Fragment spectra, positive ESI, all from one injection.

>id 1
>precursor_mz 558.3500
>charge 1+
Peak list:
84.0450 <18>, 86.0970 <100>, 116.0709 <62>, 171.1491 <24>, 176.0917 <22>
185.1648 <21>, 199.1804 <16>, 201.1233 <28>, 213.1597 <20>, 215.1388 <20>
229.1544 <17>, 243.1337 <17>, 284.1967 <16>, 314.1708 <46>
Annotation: Likely formula C26H47N5O8 ([M+H]+, ion C26H48N5O8+). A better scan would help confirm this. tR 5.1 min.
Peaks:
- 84.0450 C4H6NO+
- 86.0970 C5H12N+
- 116.0709 C5H10NO2+
- 171.1491 C9H19N2O+
- 176.0917 C7H14NO4+
- 185.1648 C10H21N2O+
- 199.1804 C11H23N2O+
- 201.1233 C9H17N2O3+
- 213.1597 C11H21N2O2+
- 215.1388 C10H19N2O3+
- 229.1544 C11H21N2O3+
- 243.1337 C11H19N2O4+
- 284.1967 C14H26N3O3+
- 314.1708 C14H24N3O5+

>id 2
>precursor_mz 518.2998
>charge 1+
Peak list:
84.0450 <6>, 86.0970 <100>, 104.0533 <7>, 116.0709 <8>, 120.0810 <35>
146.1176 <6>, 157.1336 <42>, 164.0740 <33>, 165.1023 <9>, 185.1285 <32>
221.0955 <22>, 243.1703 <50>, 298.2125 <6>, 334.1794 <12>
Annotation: Ion formula probably C23H44N5O6S+. Another ion of the same compound would help confirm this. tR 5.1 min.
Peaks:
- 84.0450 C4H6NO+
- 86.0970 C5H12N+
- 104.0533 C4H10NS+
- 116.0709 C5H10NO2+
- 120.0810 C8H10N+
- 146.1176 C7H16NO2+
- 157.1336 C8H17N2O+
- 164.0740 C6H14NO2S+
- 165.1023 C9H13N2O+
- 185.1285 C9H17N2O2+
- 243.1703 C12H23N2O3+
- 298.2125 C15H28N3O3+
- 334.1794 C14H28N3O4S+

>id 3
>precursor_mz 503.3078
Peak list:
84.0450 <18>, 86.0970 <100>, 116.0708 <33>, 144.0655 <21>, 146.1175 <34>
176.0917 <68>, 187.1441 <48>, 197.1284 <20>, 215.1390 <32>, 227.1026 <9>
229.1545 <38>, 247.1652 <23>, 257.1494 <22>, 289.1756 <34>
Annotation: Formula candidates: C23H43N4O8+, score 0.28. Small ions: 146.1175 C7H16NO2+, 144.0655 C6H10NO3+, 116.0708 C5H10NO2+, 86.0970 C5H12N+, 84.0450 C4H6NO+. Possible markers: 86.0970 (leucine or isoleucine immonium), 84.0450 (glutamate or glutamine fragment). tR 5.2 min.

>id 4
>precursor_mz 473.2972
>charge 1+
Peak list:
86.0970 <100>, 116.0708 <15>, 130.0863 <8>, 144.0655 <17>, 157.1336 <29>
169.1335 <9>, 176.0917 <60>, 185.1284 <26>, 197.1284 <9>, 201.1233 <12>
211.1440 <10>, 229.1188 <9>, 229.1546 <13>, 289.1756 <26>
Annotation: Likely formula C22H40N4O7 ([M+H]+, ion C22H41N4O7+). A better scan would help confirm this. tR 5.2 min.
Peaks:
- 86.0970 C5H12N+
- 116.0708 C5H10NO2+
- 130.0863 C6H12NO2+
- 144.0655 C6H10NO3+
- 157.1336 C8H17N2O+
- 169.1335 C9H17N2O+
- 176.0917 C7H14NO4+
- 185.1284 C9H17N2O2+
- 197.1284 C10H17N2O2+
- 201.1233 C9H17N2O3+
- 211.1440 C11H19N2O2+
- 229.1188 C10H17N2O4+
- 229.1546 C11H21N2O3+
- 289.1756 C13H25N2O5+

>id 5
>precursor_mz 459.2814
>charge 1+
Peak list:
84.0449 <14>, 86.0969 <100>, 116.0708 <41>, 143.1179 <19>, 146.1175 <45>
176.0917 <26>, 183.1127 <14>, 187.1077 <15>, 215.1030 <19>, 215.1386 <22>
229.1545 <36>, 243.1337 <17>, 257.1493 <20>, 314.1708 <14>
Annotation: Ion formula probably C21H39N4O7+. tR 5.2 min.
Peaks:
- 84.0449 C4H6NO+
- 86.0969 C5H12N+
- 116.0708 C5H10NO2+
- 143.1179 C7H15N2O+
- 146.1175 C7H16NO2+
- 176.0917 C7H14NO4+
- 183.1127 C9H15N2O2+
- 187.1077 C8H15N2O3+
- 215.1030 C9H15N2O4+
- 215.1386 C10H19N2O3+
- 229.1545 C11H21N2O3+
- 243.1337 C11H19N2O4+
- 257.1493 C12H21N2O4+
- 314.1708 C14H24N3O5+

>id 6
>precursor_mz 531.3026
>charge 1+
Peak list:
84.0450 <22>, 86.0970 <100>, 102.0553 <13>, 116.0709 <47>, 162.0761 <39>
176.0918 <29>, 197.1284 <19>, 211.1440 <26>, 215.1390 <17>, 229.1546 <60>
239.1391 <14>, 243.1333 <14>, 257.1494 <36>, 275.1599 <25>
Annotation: Likely formula C24H42N4O9 ([M+H]+, ion C24H43N4O9+). tR 5.2 min.
Peaks:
- 84.0450 C4H6NO+
- 86.0970 C5H12N+
- 102.0553 C4H8NO2+
- 116.0709 C5H10NO2+
- 162.0761 C6H12NO4+
- 176.0918 C7H14NO4+
- 197.1284 C10H17N2O2+
- 211.1440 C11H19N2O2+
- 215.1390 C10H19N2O3+
- 229.1546 C11H21N2O3+
- 239.1391 C12H19N2O3+
- 243.1333 C11H19N2O4+
- 257.1494 C12H21N2O4+
- 275.1599 C12H23N2O5+

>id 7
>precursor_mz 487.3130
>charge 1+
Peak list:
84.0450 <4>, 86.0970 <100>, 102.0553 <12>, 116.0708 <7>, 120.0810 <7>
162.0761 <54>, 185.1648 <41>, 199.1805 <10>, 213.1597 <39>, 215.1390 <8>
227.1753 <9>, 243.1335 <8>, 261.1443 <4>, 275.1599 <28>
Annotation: Ion formula probably C23H43N4O7+. tR 5.2 min.
Peaks:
- 86.0970 C5H12N+
- 102.0553 C4H8NO2+
- 116.0708 C5H10NO2+
- 120.0810 C8H10N+
- 162.0761 C6H12NO4+
- 185.1648 C10H21N2O+
- 199.1805 C11H23N2O+
- 213.1597 C11H21N2O2+
- 215.1390 C10H19N2O3+
- 227.1753 C12H23N2O2+
- 243.1335 C11H19N2O4+
- 261.1443 C11H21N2O5+
- 275.1599 C12H23N2O5+

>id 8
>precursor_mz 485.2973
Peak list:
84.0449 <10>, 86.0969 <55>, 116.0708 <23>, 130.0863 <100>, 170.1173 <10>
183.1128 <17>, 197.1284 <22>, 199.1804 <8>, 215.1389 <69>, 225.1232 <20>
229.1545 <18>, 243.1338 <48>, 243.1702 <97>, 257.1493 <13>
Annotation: Likely formula C23H40N4O7 ([M+H]+, ion C23H41N4O7+). tR 5.2 min.
Peaks:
- 84.0449 C4H6NO+
- 86.0969 C5H12N+
- 116.0708 C5H10NO2+
- 130.0863 C6H12NO2+
- 170.1173 C9H16NO2+
- 183.1128 C9H15N2O2+
- 197.1284 C10H17N2O2+
- 199.1804 C11H23N2O+
- 215.1389 C10H19N2O3+
- 225.1232 C11H17N2O3+
- 229.1545 C11H21N2O3+
- 243.1338 C11H19N2O4+
- 243.1702 C12H23N2O3+
- 257.1493 C12H21N2O4+

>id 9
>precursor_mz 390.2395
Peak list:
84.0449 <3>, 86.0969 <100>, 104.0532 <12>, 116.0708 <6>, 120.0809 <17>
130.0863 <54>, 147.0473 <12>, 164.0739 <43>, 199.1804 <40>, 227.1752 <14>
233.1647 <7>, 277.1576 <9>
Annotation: Small ions: 130.0863 C6H12NO2+, 120.0809 C8H10N+, 116.0708 C5H10NO2+, 86.0969 C5H12N+. Possible markers: 120.0809 (phenylalanine immonium), 86.0969 (leucine or isoleucine immonium). tR 5.2 min.

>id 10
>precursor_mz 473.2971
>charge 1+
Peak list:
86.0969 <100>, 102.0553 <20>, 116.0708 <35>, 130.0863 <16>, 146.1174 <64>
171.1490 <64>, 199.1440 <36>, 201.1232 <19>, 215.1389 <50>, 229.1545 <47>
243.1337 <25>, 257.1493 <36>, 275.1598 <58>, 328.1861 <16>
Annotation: Ion formula probably C22H41N4O7+. tR 5.3 min.
Peaks:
- 86.0969 C5H12N+
- 102.0553 C4H8NO2+
- 116.0708 C5H10NO2+
- 130.0863 C6H12NO2+
- 146.1174 C7H16NO2+
- 171.1490 C9H19N2O+
- 199.1440 C10H19N2O2+
- 201.1232 C9H17N2O3+
- 215.1389 C10H19N2O3+
- 229.1545 C11H21N2O3+
- 243.1337 C11H19N2O4+
- 257.1493 C12H21N2O4+
- 275.1598 C12H23N2O5+
- 328.1861 C15H26N3O5+

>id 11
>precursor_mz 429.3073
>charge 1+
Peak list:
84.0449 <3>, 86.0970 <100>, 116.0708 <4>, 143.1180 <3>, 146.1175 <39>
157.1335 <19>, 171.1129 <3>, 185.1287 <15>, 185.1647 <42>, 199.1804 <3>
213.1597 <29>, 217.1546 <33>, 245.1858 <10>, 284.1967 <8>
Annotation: Likely formula C21H40N4O5 ([M+H]+, ion C21H41N4O5+). tR 5.3 min.
Peaks:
- 86.0970 C5H12N+
- 146.1175 C7H16NO2+
- 157.1335 C8H17N2O+
- 185.1287 C9H17N2O2+
- 185.1647 C10H21N2O+
- 213.1597 C11H21N2O2+
- 217.1546 C10H21N2O3+
- 245.1858 C12H25N2O3+
- 284.1967 C14H26N3O3+

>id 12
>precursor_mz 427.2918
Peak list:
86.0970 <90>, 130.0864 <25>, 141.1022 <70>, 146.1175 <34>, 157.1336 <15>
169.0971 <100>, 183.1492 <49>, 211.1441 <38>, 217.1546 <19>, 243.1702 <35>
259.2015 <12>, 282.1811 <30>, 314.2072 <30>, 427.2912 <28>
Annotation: Formula candidates: C21H39N4O5+, score 0.10. Small ions: 169.0971 C8H13N2O2+, 157.1336 C8H17N2O+, 146.1175 C7H16NO2+, 141.1022 C7H13N2O+, 130.0864 C6H12NO2+, 86.0970 C5H12N+. Possible markers: 86.0970 (leucine or isoleucine immonium). tR 5.3 min.

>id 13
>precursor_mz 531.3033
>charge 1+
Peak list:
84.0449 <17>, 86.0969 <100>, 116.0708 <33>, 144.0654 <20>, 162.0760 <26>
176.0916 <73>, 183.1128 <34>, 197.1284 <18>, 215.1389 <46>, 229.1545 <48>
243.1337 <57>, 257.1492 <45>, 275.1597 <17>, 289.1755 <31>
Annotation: Likely formula C24H42N4O9 ([M+H]+, ion C24H43N4O9+). tR 5.3 min.
Peaks:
- 84.0449 C4H6NO+
- 86.0969 C5H12N+
- 116.0708 C5H10NO2+
- 144.0654 C6H10NO3+
- 162.0760 C6H12NO4+
- 176.0916 C7H14NO4+
- 183.1128 C9H15N2O2+
- 197.1284 C10H17N2O2+
- 215.1389 C10H19N2O3+
- 229.1545 C11H21N2O3+
- 243.1337 C11H19N2O4+
- 257.1492 C12H21N2O4+
- 275.1597 C12H23N2O5+
- 289.1755 C13H25N2O5+

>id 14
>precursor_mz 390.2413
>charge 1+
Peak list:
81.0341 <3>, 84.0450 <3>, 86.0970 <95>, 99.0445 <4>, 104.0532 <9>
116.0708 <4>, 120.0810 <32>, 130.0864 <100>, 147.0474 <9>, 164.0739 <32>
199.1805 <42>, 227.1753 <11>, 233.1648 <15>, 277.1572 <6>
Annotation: Likely formula C18H35N3O4S ([M+H]+, ion C18H36N3O4S+). A better scan would help confirm this. tR 5.3 min.
Peaks:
- 86.0970 C5H12N+
- 104.0532 C4H10NS+
- 116.0708 C5H10NO2+
- 120.0810 C8H10N+
- 130.0864 C6H12NO2+
- 147.0474 C6H11O2S+
- 164.0739 C6H14NO2S+
- 199.1805 C11H23N2O+
- 227.1753 C12H23N2O2+

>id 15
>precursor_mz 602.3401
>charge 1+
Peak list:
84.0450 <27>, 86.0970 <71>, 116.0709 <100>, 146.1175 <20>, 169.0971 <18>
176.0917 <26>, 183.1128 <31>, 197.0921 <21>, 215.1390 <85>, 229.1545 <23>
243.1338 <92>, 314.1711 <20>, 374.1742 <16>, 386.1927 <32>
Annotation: Ion formula probably C27H48N5O10+. tR 5.4 min.
Peaks:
- 84.0450 C4H6NO+
- 86.0970 C5H12N+
- 116.0709 C5H10NO2+
- 146.1175 C7H16NO2+
- 169.0971 C8H13N2O2+
- 176.0917 C7H14NO4+
- 183.1128 C9H15N2O2+
- 197.0921 C9H13N2O3+
- 215.1390 C10H19N2O3+
- 229.1545 C11H21N2O3+
- 243.1338 C11H19N2O4+
- 314.1711 C14H24N3O5+
- 386.1927 C17H28N3O7+

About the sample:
Source given for the study: environmental samples
Acquired on: Q Exactive
This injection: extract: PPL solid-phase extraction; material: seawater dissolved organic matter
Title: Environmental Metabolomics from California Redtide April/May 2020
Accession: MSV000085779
